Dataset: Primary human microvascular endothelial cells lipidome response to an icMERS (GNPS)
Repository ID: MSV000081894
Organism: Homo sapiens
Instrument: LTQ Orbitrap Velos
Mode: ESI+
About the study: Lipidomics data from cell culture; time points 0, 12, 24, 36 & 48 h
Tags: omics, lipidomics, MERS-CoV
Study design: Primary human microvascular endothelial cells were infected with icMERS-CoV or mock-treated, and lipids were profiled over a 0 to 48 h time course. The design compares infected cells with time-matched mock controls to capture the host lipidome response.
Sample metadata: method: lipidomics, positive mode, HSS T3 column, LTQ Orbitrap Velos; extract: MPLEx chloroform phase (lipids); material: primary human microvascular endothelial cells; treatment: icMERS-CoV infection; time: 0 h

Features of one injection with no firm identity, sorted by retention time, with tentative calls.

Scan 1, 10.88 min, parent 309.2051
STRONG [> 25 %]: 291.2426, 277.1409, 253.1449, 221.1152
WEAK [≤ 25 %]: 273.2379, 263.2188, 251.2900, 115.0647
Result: Ion formula C18H29O4+; adduct and structure open. This scan alone may not settle the call.

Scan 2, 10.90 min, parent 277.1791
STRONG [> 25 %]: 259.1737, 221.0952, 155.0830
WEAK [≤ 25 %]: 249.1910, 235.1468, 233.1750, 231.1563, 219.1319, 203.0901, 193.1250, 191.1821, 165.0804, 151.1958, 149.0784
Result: Ion formula C17H25O3+; adduct and structure open. This scan alone may not settle the call. Much of the strong signal is not assigned to this ion.

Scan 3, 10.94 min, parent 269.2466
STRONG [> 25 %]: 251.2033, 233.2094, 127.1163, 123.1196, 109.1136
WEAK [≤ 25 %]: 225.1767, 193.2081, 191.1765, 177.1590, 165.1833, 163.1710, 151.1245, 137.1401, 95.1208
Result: Best ion formula, uncertain: C17H33O2+. This scan alone may not settle the call. Much of the strong signal is not assigned to this ion.

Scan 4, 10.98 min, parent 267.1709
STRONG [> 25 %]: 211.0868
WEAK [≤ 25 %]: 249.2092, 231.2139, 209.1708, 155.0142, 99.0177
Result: Ion formula C12H28O4P+; adduct and structure open. This scan alone may not settle the call. Much of the strong signal is not assigned to this ion.

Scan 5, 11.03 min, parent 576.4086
STRONG [> 25 %]: 277.2156 [C18H29O2+], 233.1894 [C16H25O+], 177.1117 [C8H17O4+], 165.0907 [C10H13O2+], 133.0856 [C6H13O3+]
WEAK [≤ 25 %]: 559.3824 [C30H55O9+ loss of NH3], 447.2577 [C22H39O9+ loss of C8H19N], 321.2420, 259.2051 [C18H27O+], 209.1167 [C12H17O3+], 191.1062 [C12H15O2+], 147.0801 [C10H11O+], 131.0701 [C6H11O3+], 121.0644 [C8H9O+]
Result: [M+NH4]+ of C30H54O9; best candidate, uncertain: Anapoe-X-114, CC(C)(C)CC(C)(C)c1ccc(OCCOCCOCCOCCOCCOCCOCCOCCO)cc1.
Chance of each structure for C30H54O9 [M+NH4]+: Anapoe-X-114, CC(C)(C)CC(C)(C)c1ccc(OCCOCCOCCOCCOCCOCCOCCOCCO)cc1 (0.61); none of these (0.39)

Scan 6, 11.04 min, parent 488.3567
STRONG [> 25 %]: 359.2054 [C18H31O7+ (piece *c1ccc(OCCOCCOCCOCCOCCOCCO)cc1)], 277.2155, 233.1894 [C16H25O+ (piece *CCOc1ccc(C(C)(C)CC(C)(C)C)cc1)], 209.1167 [C12H17O3+], 177.1117, 165.0906 [C10H13O2+], 133.0856, 121.0644 [C8H9O+]
WEAK [≤ 25 %]: 471.3302 [C26H47O7+ loss of NH3], 321.2417, 315.1795 [C16H27O6+ loss of C10H23NO], 271.1533 [C14H23O5+], 191.1063 [C12H15O2+], 147.0802 [C10H11O+]
Result: Likely CC(C)(C)CC(C)(C)c1ccc(OCCOCCOCCOCCOCCOCCO)cc1 (C26H46O7, [M+NH4]+).
Chance of each structure for C26H46O7 [M+NH4]+: CC(C)(C)CC(C)(C)c1ccc(OCCOCCOCCOCCOCCOCCO)cc1 (0.73); none of these (0.27)

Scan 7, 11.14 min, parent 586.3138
STRONG [> 25 %]: 569.2888 [C36H41O6+ loss of NH3], 325.1791 [C21H25O3+], 285.1479 [C18H21O3+], 135.0802 [C9H11O+]
WEAK [≤ 25 %]: 419.2209 [C27H31O4+ loss of C9H13NO2], 191.1063 [C12H15O2+], 173.0958 [C12H13O+], 133.0646 [C9H9O+], 107.0488 [C7H7O+]
Result: Tentatively CC(C)(c1ccc(O)cc1)c1ccc(OCC(O)COc2ccc(C(C)(C)c3ccc(OCC4CO4)cc3)cc2)cc1 or a related isomer (C36H40O6, [M+NH4]+). Likely class: Benzene and substituted derivatives.
Chance of each structure for C36H40O6 [M+NH4]+: CC(C)(c1ccc(O)cc1)c1ccc(OCC(O)COc2ccc(C(C)(C)c3ccc(OCC4CO4)cc3)cc2)cc1 (0.39); CC1(C)c2ccc(cc2)OCC(O)COc2ccc(cc2)C(C)(C)c2ccc(cc2)OCC(O)COc2ccc1cc2 (0.32); none of these (0.29)

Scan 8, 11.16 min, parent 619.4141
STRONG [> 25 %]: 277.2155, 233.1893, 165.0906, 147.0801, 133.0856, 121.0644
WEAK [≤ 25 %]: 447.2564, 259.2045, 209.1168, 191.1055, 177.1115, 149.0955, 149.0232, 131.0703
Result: By mass alone: 149.0955 C10H13O+, 133.0856 C6H13O3+, 131.0703 C6H11O3+, 121.0644 C8H9O+. Commonly read as 133.0856 (polyethylene glycol unit), though other structures fit. Formula candidates: C31H59N2O10+ 0.48. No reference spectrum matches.

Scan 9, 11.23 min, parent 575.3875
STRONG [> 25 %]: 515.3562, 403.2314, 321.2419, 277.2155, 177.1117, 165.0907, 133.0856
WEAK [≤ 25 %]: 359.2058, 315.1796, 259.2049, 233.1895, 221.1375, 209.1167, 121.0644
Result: By mass alone: 165.0907 C10H13O2+, 133.0856 C6H13O3+, 121.0644 C8H9O+. Commonly read as 133.0856 (polyethylene glycol unit), though other structures fit. Formula: undetermined. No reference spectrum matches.

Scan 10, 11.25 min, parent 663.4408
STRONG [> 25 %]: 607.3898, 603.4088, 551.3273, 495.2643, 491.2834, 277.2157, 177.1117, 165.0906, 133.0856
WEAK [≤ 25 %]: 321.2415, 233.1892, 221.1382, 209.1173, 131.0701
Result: By mass alone: 133.0856 C6H13O3+, 131.0701 C6H11O3+. Commonly read as 133.0856 (polyethylene glycol unit), though other structures fit. Formula candidates: C33H63N2O11+ 0.09. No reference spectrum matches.

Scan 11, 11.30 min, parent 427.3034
STRONG [> 25 %]: 277.2155 [C18H29O2+ loss of C6H14O4], 233.1894 [C16H25O+ loss of C8H18O5], 165.0907 [C10H13O2+], 133.0856, 121.0644 [C8H9O+]
WEAK [≤ 25 %]: 315.1794 [C16H27O6+ loss of C8H16], 313.1755, 209.1167 [C12H17O3+], 177.1116, 149.0956 [C10H13O+], 147.0801 [C10H11O+]
Result: [M+H]+ of C24H42O6; best candidate, uncertain: CC(C)(C)CC(C)(C)c1ccc(OCCOCCOCCOCCOCCO)cc1.
Chance of each structure for C24H42O6 [M+H]+: CC(C)(C)CC(C)(C)c1ccc(OCCOCCOCCOCCOCCO)cc1 (0.69); CCCCCC(C)(C)c1ccc(OCCOCCOCCOCCOCCO)cc1 (0.04); none of these (0.27)

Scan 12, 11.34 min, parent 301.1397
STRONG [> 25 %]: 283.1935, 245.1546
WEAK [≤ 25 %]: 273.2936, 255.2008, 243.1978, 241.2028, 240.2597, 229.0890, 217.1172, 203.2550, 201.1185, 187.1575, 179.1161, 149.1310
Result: Best ion formula, uncertain: C16H22NaO4+. Another ion of the same compound would help confirm this.

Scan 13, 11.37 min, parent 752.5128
STRONG [> 25 %]: 277.2157 [C18H29O2+], 233.1895 [C16H25O+], 177.1118 [C8H17O4+], 133.0857 [C6H13O3+]
WEAK [≤ 25 %]: 321.2422 [C20H33O3+], 259.2052 [C18H27O+], 209.1168 [C12H17O3+], 191.1063 [C12H15O2+], 175.0961 [C8H15O4+], 165.0907 [C10H13O2+], 149.0958 [C10H13O+], 147.0802 [C10H11O+], 131.0701 [C6H11O3+], 121.0645 [C8H9O+]
Result: Tentatively CC(C)(C)CC(C)(C)c1ccc(OCCOCCOCCOCCOCCOCCOCCOCCOCCOCCOCCOCCO)cc1 or a related isomer (C38H70O13, [M+NH4]+).
Chance of each structure for C38H70O13 [M+NH4]+: CC(C)(C)CC(C)(C)c1ccc(OCCOCCOCCOCCOCCOCCOCCOCCOCCOCCOCCOCCO)cc1 (0.25); CCCCCCCCc1ccc(OCCOCCOCCOCCOCCOCCOCCOCCOCCOCCOCCOCCO)cc1 (0.17); none of these (0.58)

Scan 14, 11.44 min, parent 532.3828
STRONG [> 25 %]: 403.2320 [C20H35O8+ (piece *c1ccc(OCCOCCOCCOCCOCCOCCOCCO)cc1)], 277.2159 [C18H29O2+ (piece *CCOCCOc1ccc(C(C)(C)CC(C)(C)C)cc1)], 233.1897 [C16H25O+ (piece *CCOc1ccc(C(C)(C)CC(C)(C)C)cc1)], 177.1119, 165.0908 [C10H13O2+], 133.0858, 121.0645 [C8H9O+]
WEAK [≤ 25 %]: 515.3572 [C28H51O8+ loss of NH3], 359.2060 [C18H31O7+ loss of C10H23NO], 321.2419, 315.1798 [C16H27O6+], 209.1170 [C12H17O3+], 191.1062 [C12H15O2+], 147.0803 [C10H11O+]
Result: Likely CC(C)(C)CC(C)(C)c1ccc(OCCOCCOCCOCCOCCOCCOCCO)cc1 (C28H50O8, [M+NH4]+).
Chance of each structure for C28H50O8 [M+NH4]+: CC(C)(C)CC(C)(C)c1ccc(OCCOCCOCCOCCOCCOCCOCCO)cc1 (0.74); none of these (0.26)

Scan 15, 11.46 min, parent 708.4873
STRONG [> 25 %]: 278.2190, 277.2158 [C18H29O2+], 234.1927, 233.1895 [C16H25O+], 133.0858 [C6H13O3+]
WEAK [≤ 25 %]: 191.1064 [C12H15O2+], 178.1153, 177.1119 [C8H17O4+], 166.0950, 165.0909 [C10H13O2+], 147.0801 [C10H11O+], 134.0894, 131.0701 [C6H11O3+], 121.0647 [C8H9O+]
Result: Tentatively CCCCCCCCc1ccc(OCCOCCOCCOCCOCCOCCOCCOCCOCCOCCOCCO)cc1 or a related isomer (C36H66O12, [M+NH4]+).
Chance of each structure for C36H66O12 [M+NH4]+: CCCCCCCCc1ccc(OCCOCCOCCOCCOCCOCCOCCOCCOCCOCCOCCO)cc1 (0.21); Octoxynol-11, CC(C)(C)CC(C)(C)c1ccc(OCCOCCOCCOCCOCCOCCOCCOCCOCCOCCOCCO)cc1 (0.19); none of these (0.60)

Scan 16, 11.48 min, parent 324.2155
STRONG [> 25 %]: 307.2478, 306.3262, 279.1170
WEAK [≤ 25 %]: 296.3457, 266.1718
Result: Best ion formula, uncertain: C18H30NO4+. Much of the strong signal is not assigned to this ion.

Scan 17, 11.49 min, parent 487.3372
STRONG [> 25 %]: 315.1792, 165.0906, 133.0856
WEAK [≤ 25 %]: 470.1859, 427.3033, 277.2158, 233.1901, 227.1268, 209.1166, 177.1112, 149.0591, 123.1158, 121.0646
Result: By mass alone: 133.0856 C6H13O3+, 121.0646 C8H9O+. Commonly read as 133.0856 (polyethylene glycol unit), though other structures fit. Formula candidates: C25H47N2O7+ 0.10. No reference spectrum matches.

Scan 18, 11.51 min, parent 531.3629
STRONG [> 25 %]: 359.2044 [C18H31O7+ loss of C9H20N2O], 277.2155 [C18H29O2+], 233.1895 [C16H25O+], 209.1166 [C12H17O3+], 165.0908 [C10H13O2+], 133.0856, 121.0644 [C8H9O+]
WEAK [≤ 25 %]: 471.3277, 271.1547, 177.1115, 163.1117 [C11H15O+], 149.0959 [C10H13O+], 147.0799 [C10H11O+], 135.0802 [C9H11O+]
Result: Best ion formula, uncertain: C27H51N2O8+.
Chance of each structure for C27H47NO8 [M+NH4]+: CC(C)(C)CC(C)(C)c1ccc(OCCOCCOCCOCCOCCOCCOC(N)=O)cc1 (in silico) (0.20); none of these (0.80)

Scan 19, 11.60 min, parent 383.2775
STRONG [> 25 %]: 271.1533 [C14H23O5+ (piece *c1ccc(OCCOCCOCCOCCO)cc1)], 165.0907 [C10H13O2+], 133.0856, 121.0644 [C8H9O+]
WEAK [≤ 25 %]: 383.2764 [C22H39O5+ (precursor)], 277.2153 [C18H29O2+ (piece *CCOCCOc1ccc(C(C)(C)CC(C)(C)C)cc1)], 261.1474, 233.1895 [C16H25O+ (piece *CCOc1ccc(C(C)(C)CC(C)(C)C)cc1)], 209.1167 [C12H17O3+ loss of C10H22O2], 183.1010 [C10H15O3+], 177.1115, 163.1117 [C11H15O+], 149.0594 [C9H9O2+], 119.0486 [C8H7O+]
Result: Likely Triton X-45(n=4), CC(C)(C)CC(C)(C)c1ccc(OCCOCCOCCOCCO)cc1 (C22H38O5, [M+H]+). Likely class: Benzene and substituted derivatives.
Chance of each structure for C22H38O5 [M+H]+: Triton X-45(n=4), CC(C)(C)CC(C)(C)c1ccc(OCCOCCOCCOCCO)cc1 (0.75); none of these (0.25)

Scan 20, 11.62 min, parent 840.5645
STRONG [> 25 %]: 277.2156 [C18H29O2+], 233.1894 [C16H25O+], 177.1117 [C8H17O4+], 133.0856 [C6H13O3+]
WEAK [≤ 25 %]: 840.5668 [C42H82NO15+ (precursor)], 321.2416 [C20H33O3+], 259.2051 [C18H27O+], 209.1168 [C12H17O3+], 191.1062 [C12H15O2+], 175.0962 [C8H15O4+], 165.0906 [C10H13O2+], 147.0800 [C10H11O+], 131.0699 [C6H11O3+], 121.0644 [C8H9O+]
Result: Ion C42H82NO15+, likely [M+NH4]+ of C42H78O15; structure open.
Chance of each structure for C42H78O15 [M+NH4]+: Triton X-100.14, CC(C)(C)CC(C)(C)c1ccc(OCCOCCOCCOCCOCCOCCOCCOCCOCCOCCOCCOCCOCCOCCO)cc1 (0.45); CCCCCCCCc1ccc(OCCOCCOCCOCCOCCOCCOCCOCCOCCOCCOCCOCCOCCOCCO)cc1 (0.15); none of these (0.40)

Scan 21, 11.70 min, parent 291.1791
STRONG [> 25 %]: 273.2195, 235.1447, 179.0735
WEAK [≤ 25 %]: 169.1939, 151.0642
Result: Best ion formula, uncertain: C14H27O6+. Another ion of the same compound would help confirm this. Much of the strong signal is not assigned to this ion.

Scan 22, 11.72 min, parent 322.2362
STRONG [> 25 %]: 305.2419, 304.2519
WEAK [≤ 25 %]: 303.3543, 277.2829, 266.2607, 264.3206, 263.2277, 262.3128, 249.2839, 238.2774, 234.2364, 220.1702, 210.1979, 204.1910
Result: Best ion formula, uncertain: C19H32NO3+.

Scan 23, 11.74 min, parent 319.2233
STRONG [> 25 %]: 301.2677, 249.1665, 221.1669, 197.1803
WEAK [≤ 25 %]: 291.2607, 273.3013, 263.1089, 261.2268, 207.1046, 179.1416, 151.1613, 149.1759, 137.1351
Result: Best ion formula, uncertain: C18H32NaO3+. This scan alone may not settle the call. Much of the strong signal is not assigned to this ion.

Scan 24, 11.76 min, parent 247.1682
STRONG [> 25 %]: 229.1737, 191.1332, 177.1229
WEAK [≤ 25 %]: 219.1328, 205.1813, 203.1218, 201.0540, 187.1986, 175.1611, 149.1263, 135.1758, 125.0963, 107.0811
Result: Ion formula C16H23O2+; adduct and structure open. This scan alone may not settle the call. Much of the strong signal is not assigned to this ion.

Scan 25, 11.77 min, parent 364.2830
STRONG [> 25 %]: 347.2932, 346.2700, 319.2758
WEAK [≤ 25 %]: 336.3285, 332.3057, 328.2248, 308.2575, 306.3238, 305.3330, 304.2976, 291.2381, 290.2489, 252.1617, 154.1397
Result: Best ion formula, uncertain: C22H38NO3+.

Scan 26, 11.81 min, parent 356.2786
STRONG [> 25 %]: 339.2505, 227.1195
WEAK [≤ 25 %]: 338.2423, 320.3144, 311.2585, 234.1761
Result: Best ion formula, uncertain: C20H38NO4+.

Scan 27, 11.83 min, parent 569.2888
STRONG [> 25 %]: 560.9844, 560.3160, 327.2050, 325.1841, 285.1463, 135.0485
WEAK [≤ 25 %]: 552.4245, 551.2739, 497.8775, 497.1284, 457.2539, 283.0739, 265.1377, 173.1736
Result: Best ion formula, uncertain: C36H41O6+. This scan alone may not settle the call. Much of the strong signal is not assigned to this ion.

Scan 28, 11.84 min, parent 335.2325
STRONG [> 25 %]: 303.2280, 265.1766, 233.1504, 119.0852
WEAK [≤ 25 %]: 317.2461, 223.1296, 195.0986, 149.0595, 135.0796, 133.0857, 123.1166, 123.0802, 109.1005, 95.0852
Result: By mass alone: 133.0857 C6H13O3+, 123.1166 C9H15+, 123.0802 C8H11O+, 119.0852 C9H11+, 109.1005 C8H13+, 95.0852 C7H11+. Formula: undetermined. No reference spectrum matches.

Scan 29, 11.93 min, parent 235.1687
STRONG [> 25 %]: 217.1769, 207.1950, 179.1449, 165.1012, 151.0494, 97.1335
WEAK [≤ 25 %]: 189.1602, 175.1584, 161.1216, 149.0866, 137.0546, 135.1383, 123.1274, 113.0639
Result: Ion formula C15H23O2+; adduct and structure open. This scan alone may not settle the call. Much of the strong signal is not assigned to this ion.
